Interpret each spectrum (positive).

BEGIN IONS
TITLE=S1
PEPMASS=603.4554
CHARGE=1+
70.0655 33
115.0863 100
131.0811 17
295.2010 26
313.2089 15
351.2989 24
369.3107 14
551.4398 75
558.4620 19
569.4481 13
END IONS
Small ions: 131.0811 C5H11N2O2+, 115.0863 C5H11N2O+, 70.0655 C4H8N+. Commonly read as 70.0655 (proline immonium), though other structures fit. RT 23.8 min.

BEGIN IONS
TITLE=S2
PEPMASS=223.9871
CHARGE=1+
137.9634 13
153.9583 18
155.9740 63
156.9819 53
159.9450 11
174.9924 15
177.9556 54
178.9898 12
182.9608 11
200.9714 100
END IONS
Reads as inorganic or metal-containing ion. (p = 0.80). RT 23.7 min.

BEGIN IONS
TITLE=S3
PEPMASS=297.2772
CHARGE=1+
57.0704 100 C4H9+
69.0703 64 C5H9+
71.0859 73 C5H11+
83.0857 73 C6H11+
85.1014 64 C6H13+
95.0855 77 C7H11+
97.1011 56 C7H13+
109.1011 48 C8H13+
135.1166 52 C10H15+
149.1318 47 C11H17+
END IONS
Tentatively the lipid FA 18:1 methyl ester (C19H36O2, [M+H]+). (p = 0.62). RT 23.9 min.

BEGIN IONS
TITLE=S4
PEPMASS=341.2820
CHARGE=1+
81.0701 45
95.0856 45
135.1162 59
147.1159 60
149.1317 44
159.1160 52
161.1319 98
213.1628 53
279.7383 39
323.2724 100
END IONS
Precursor loses H2O to 323.2724. Small ions: 161.1319 C12H17+, 159.1160 C12H15+, 149.1317 C11H17+, 135.1162 C10H15+, 95.0856 C7H11+, 81.0701 C6H9+. RT 23.6 min.

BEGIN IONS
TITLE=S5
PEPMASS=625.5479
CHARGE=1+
70.0655 30 C4H8N+
115.0863 100 C5H11N2O+
116.0703 7 C5H10NO2+
133.0966 4
237.2203 5 C16H29O+
333.2881 11
351.2988 21 C21H39N2O2+
352.2828 11 C21H38NO3+
369.3093 12 C21H41N2O3+
371.3248 4
END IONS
[M+H]+ of C37H72N2O5; a weak lead is CCCCCCCCCCCCCCCC(=O)OC(CCCCCCCCCCCCC)CC(=O)NC(CCCN)C(=O)O or something close to it. Class: Carboxylic acids and derivatives. (p = 0.52). RT 23.7 min.
Chance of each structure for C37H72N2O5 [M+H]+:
  CCCCCCCCCCCCCCCC(=O)OC(CCCCCCCCCCCCC)CC(=O)NC(CCCN)C(=O)O (42%)
  CCCCCCCCCCCCCCCC(=O)OC(CCCCCCCC)CCCCCCC(=O)NC(CCCN)C(=O)O (4%)
  other (54%)

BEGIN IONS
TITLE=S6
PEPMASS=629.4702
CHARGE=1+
70.0655 32 C4H8N+
115.0863 100 C5H11N2O+
131.0810 18 C5H11N2O2+
295.2003 45 C16H27N2O3+
313.2104 17
377.3142 20 C23H41N2O2+
472.3040 14
528.3660 15 C29H52O8+•
573.3912 12
577.4544 61
END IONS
Ion formula probably C34H65N2O8+. Class: Carboxylic acids and derivatives. (p = 0.81). RT 23.6 min.

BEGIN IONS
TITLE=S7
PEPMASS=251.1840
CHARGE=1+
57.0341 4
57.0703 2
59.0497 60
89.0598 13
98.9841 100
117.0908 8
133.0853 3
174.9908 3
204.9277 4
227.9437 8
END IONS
Ion formula C12H27O5+; adduct and structure open. Some main peaks are unassigned, so the spectrum may be mixed. RT 23.8 min.

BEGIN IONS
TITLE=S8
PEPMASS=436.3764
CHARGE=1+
168.1375 20 C10H18NO+
180.1375 100 C11H18NO+
198.1480 10 C11H20NO2+
418.3661 28 C27H48NO2+ (H2O lost)
436.3773 2 C27H50NO3+ precursor
END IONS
Ion formula probably C27H50NO3+. (p = 0.83). RT 23.8 min.

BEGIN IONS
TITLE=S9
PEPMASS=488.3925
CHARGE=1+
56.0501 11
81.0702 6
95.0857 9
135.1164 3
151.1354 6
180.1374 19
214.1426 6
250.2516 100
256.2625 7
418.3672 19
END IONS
Formula candidates: C27H54NO6+ (score 0.69, explains 80%). Under C27H54NO6+: fragments: 256.2625 C16H34NO+, 250.2516 C17H32N+, 214.1426 C11H20NO3+, 180.1374 C11H18NO+, 95.0857 C7H11+, 81.0702 C6H9+. RT 23.9 min.

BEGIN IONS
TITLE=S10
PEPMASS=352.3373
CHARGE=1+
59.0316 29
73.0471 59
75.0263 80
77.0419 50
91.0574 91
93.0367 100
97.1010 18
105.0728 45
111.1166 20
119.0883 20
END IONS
Small ions: 111.1166 C8H15+, 97.1010 C7H13+. RT 23.8 min.

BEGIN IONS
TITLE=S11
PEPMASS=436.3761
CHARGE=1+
135.1161 2
168.1375 21 C10H18NO+
180.1375 100 C11H18NO+
198.1479 10 C11H20NO2+
418.3661 28 C27H48NO2+ (H2O lost)
436.3758 2 C27H50NO3+ precursor
END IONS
Ion formula probably C27H50NO3+. (p = 0.83). RT 23.6 min.

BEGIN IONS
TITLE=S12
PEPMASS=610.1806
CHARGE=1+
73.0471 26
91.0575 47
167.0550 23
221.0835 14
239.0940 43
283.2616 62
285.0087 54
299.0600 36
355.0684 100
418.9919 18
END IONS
Reads as siloxane background ion. (p = 0.95). RT 23.7 min.

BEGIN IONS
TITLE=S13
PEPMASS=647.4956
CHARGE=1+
70.0655 23 C4H8N+
115.0864 100 C5H11N2O+
116.0705 8 C5H10NO2+
137.0679 19
159.0757 5 C6H11N2O3+
184.0726 22 C9H12O4+•
353.2577 12 C23H33N2O+
371.2673 23 C23H35N2O2+
372.2519 13 C23H34NO3+
389.2787 11 C23H37N2O3+
END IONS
Ion formula probably C38H67N2O6+. (p = 0.51). RT 23.9 min.

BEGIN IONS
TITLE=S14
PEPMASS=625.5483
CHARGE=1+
70.0655 31 C4H8N+
115.0863 100 C5H11N2O+
116.0702 8 C5H10NO2+
133.0967 4 C5H13N2O2+
237.2201 5 C16H29O+
333.2883 10 C21H37N2O+
351.2988 20 C21H39N2O2+
352.2826 11
369.3093 10 C21H41N2O3+
371.3252 4 C21H43N2O3+
END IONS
[M+H]+ of C37H72N2O5; a weak lead is CCCCCCCCCCCCCCCC(=O)OC(CCCCCCCCCCCCC)CC(=O)NC(CCCN)C(=O)O or something close to it. Class: Carboxylic acids and derivatives. (p = 0.52). RT 23.9 min.
Chance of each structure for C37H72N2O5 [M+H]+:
  CCCCCCCCCCCCCCCC(=O)OC(CCCCCCCCCCCCC)CC(=O)NC(CCCN)C(=O)O (42%)
  CCCCCCCCCCCCCCCC(=O)OC(CCCCCCCC)CCCCCCC(=O)NC(CCCN)C(=O)O (4%)
  other (54%)

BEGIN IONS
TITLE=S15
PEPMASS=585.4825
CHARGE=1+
70.0655 24 C4H8N+
114.0546 3
115.0863 100 C5H11N2O+
116.0701 10 C5H10NO2+
131.0811 12 C5H11N2O2+
319.2716 6
337.2835 13 C20H37N2O2+
338.2666 10
473.3071 8
551.4402 16 C32H59N2O5+ (CH6O lost)
END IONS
Ion formula probably C33H65N2O6+. Class: Carboxylic acids and derivatives. (p = 0.73). RT 23.7 min.

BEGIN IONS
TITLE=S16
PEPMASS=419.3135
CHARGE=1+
57.0704 46 C4H9+
71.0859 68 C5H11+
85.1014 37 C6H13+
149.0227 92 C8H5O3+
167.0332 2
180.1376 5
181.1415 4
251.0456 71
307.1079 100
363.1700 42
END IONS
Ion formula C26H43O4+; adduct and structure open. Class: Benzene and substituted derivatives. (p = 0.99). RT 23.9 min.

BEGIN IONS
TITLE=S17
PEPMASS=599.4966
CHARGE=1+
81.0702 9 C6H9+
84.0810 63 C5H10N+
115.0866 11 C5H11N2O+
129.1018 100 C6H13N2O+
130.0859 22 C6H12NO2+
147.1122 25 C6H15N2O2+
351.2988 8 C21H39N2O2+
355.2932 12
369.3092 38 C21H41N2O3+
599.5023 13 C34H67N2O6+ precursor
END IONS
Ion formula probably C34H67N2O6+. (p = 0.76). RT 23.7 min.

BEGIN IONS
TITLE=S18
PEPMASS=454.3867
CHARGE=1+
57.0703 3
71.0857 2
95.0854 3
168.1375 20 C10H18NO+
180.1375 100 C11H18NO+
198.1479 10 C11H20NO2+
313.2356 27 C18H33O4+
END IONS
Ion formula probably C27H52NO4+. (p = 0.89). RT 23.8 min.

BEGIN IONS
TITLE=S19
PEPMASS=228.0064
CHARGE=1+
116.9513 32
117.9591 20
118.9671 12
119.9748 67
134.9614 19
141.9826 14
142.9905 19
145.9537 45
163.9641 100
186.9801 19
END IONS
Reads as inorganic or metal-containing ion. (p = 0.80). RT 23.6 min.

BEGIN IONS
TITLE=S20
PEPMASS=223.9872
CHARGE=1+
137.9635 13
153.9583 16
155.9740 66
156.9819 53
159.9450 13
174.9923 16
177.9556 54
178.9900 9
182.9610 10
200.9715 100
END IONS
Reads as inorganic or metal-containing ion. (p = 0.80). RT 23.9 min.

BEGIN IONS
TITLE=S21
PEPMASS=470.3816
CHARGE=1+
67.0872 17
94.0654 27 C6H8N+
138.1272 22 C9H16N+
151.1351 42
168.1376 17 C10H18NO+
180.1376 93 C11H18NO+
196.1322 27 C11H18NO2+
214.1430 54 C11H20NO3+
256.2631 17 C16H34NO+
418.3661 100
END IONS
Ion formula probably C27H52NO5+. (p = 0.63). RT 23.6 min.

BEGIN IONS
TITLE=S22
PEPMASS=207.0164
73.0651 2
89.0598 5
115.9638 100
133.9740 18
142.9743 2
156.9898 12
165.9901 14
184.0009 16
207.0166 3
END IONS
Reads as inorganic or metal-containing ion. (p = 0.80). RT 23.6 min.

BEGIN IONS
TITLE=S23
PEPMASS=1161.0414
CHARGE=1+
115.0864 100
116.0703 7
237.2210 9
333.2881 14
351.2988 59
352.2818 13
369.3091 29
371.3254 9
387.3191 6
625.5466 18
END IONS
Small ions: 116.0703 C5H10NO2+, 115.0864 C5H11N2O+. RT 23.9 min.

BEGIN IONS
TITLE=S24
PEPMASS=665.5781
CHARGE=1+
70.0655 30 C4H8N+
84.0810 25 C5H10N+
115.0864 79 C5H11N2O+
116.0703 16 C5H10NO2+
129.1018 100 C6H13N2O+
352.2829 19 C21H38NO3+
365.3147 23 C22H41N2O2+
383.3252 41 C22H43N2O3+
401.3354 15 C22H45N2O4+
665.5797 25 C40H77N2O5+ precursor
END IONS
C40H77N2O5+; most likely C40H76N2O5 as [M+H]+. No structure assigned. Class: Carboxylic acids and derivatives. (p = 0.98). RT 23.8 min.
Chance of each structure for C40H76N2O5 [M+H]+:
  CCCCCCCCC=CCCCCCCCC(=O)OC(CCCCCCCC)CCCCCCCC(=O)NC(CCCN)C(=O)O (7%)
  CCCCCCCCCCCCCC(CC(=O)NC(CCCN)C(=O)O)OC(=O)CCCCCCCCCC1CC1CCCCCC (6%)
  CCCCCCCCC=CCCCCCCCC(=O)OC(CCCCCCCCCCCCCC)CC(=O)NC(CCCN)C(=O)O (in silico) (6%)
  other (81%)

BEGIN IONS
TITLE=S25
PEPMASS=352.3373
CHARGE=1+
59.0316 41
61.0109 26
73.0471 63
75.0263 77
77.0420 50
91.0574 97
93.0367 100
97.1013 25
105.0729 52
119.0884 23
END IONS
Small ions: 97.1013 C7H13+. RT 23.7 min.

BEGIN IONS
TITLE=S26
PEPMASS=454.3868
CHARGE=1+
57.0703 2
71.0859 3
81.0701 2
95.0856 2
168.1375 18 C10H18NO+
180.1375 100 C11H18NO+
198.1479 10 C11H20NO2+
313.2357 25 C18H33O4+
END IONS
Ion formula probably C27H52NO4+. (p = 0.89). RT 23.7 min.

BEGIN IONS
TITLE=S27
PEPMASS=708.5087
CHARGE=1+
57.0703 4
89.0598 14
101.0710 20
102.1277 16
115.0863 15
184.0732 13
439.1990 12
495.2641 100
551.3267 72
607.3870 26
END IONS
Small ions: 115.0863 C5H11N2O+, 102.1277 C6H16N+, 101.0710 C4H9N2O+, 89.0598 C4H9O2+. RT 23.7 min.

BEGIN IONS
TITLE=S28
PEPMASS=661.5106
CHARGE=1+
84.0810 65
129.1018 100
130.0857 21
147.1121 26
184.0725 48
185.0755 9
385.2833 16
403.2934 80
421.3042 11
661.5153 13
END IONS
Formula candidates: C39H69N2O6+ (score 0.25, explains 92%). Small ions: 147.1121 C6H15N2O2+, 130.0857 C6H12NO2+, 129.1018 C6H13N2O+, 84.0810 C5H10N+. Commonly read as 84.0810 (lysine or pipecolate immonium), though other structures fit. RT 23.7 min.

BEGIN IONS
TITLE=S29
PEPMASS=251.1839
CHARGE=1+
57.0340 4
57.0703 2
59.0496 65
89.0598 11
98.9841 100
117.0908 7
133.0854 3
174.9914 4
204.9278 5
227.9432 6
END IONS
Ion formula C12H27O5+; adduct and structure open. Some main peaks are unassigned, so the spectrum may be mixed. RT 23.6 min.

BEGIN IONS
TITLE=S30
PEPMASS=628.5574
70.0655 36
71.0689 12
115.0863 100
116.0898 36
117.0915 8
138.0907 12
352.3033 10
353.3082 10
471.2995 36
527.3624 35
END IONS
Small ions: 138.0907 C8H12NO+, 115.0863 C5H11N2O+, 70.0655 C4H8N+. Commonly read as 70.0655 (proline immonium), though other structures fit. RT 23.6 min.

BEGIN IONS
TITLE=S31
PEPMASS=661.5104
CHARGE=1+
84.0809 62 C5H10N+
129.1018 100 C6H13N2O+
130.0857 23 C6H12NO2+
147.1121 26 C6H15N2O2+
184.0726 17
340.2610 7 C21H35NNaO+
385.2835 15
403.2937 78
421.3042 12
661.5120 18 C37H70N2NaO6+ precursor
END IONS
Ion formula probably C37H70N2NaO6+. This ion alone may not settle the call. (p = 0.68). RT 23.8 min.

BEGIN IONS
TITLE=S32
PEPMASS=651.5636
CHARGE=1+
70.0655 32 C4H8N+
115.0863 100 C5H11N2O+
116.0703 7 C5H10NO2+
133.0965 4
333.2886 6 C21H37N2O+
351.2987 11 C21H39N2O2+
352.2831 6 C21H38NO3+
369.3090 7
377.3141 6
397.3392 4
END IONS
[M+H]+ of C39H74N2O5; a weak lead is CCCCCCCCC=CCCCCCCCCCCCC(=O)OC(CCCCC)CCCCCC(=O)NC(CCCN)C(=O)O or something close to it. Class: Carboxylic acids and derivatives. (p = 0.52). RT 23.8 min.

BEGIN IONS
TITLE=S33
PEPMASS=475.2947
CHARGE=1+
57.0703 7 C4H9+
251.0456 19 C12H12O4P+
307.1080 80 C16H20O4P+
363.1702 100 C20H28O4P+
END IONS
Tentatively bis(2,4-ditert-butylphenyl) hydrogen phosphate, CC(C)(C)c1ccc(OP(=O)(O)Oc2ccc(C(C)(C)C)cc2C(C)(C)C)c(C(C)(C)C)c1 (C28H43O4P, [M+H]+). Class: Organic phosphoric acids and derivatives. (p = 0.59). RT 23.7 min.
Chance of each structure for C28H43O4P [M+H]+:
  bis(2,4-ditert-butylphenyl) hydrogen phosphate, CC(C)(C)c1ccc(OP(=O)(O)Oc2ccc(C(C)(C)C)cc2C(C)(C)C)c(C(C)(C)C)c1 (59%)
  other (41%)

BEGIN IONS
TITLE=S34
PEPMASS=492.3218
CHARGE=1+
57.0703 2
74.0965 2
82.9893 2
83.0856 2
164.1061 3
182.1170 2
307.1077 28 C16H20O4P+
363.1703 100 C20H28O4P+
419.2333 13 C24H36O4P+ (C4H11N lost)
END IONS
Ion formula probably C28H47NO4P+. (p = 0.68). RT 23.8 min.
Chance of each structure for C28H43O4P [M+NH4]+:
  bis(2,4-ditert-butylphenyl) hydrogen phosphate, CC(C)(C)c1ccc(OP(=O)(O)Oc2ccc(C(C)(C)C)cc2C(C)(C)C)c(C(C)(C)C)c1 (13%)
  bis(2,6-ditert-butylphenyl) hydrogen phosphate, CC(C)(C)c1cccc(C(C)(C)C)c1OP(=O)(O)Oc1c(C(C)(C)C)cccc1C(C)(C)C (5%)
  other (82%)

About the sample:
Sample origin: Polaribacter porphyrae
MS platform: Q Exactive Plus
Preparation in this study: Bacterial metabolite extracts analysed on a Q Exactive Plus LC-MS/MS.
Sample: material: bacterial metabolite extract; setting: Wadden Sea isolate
Title: microbeMASST submission MPI Bremen
Tags: Bacteria, Metabolite extract
Accession: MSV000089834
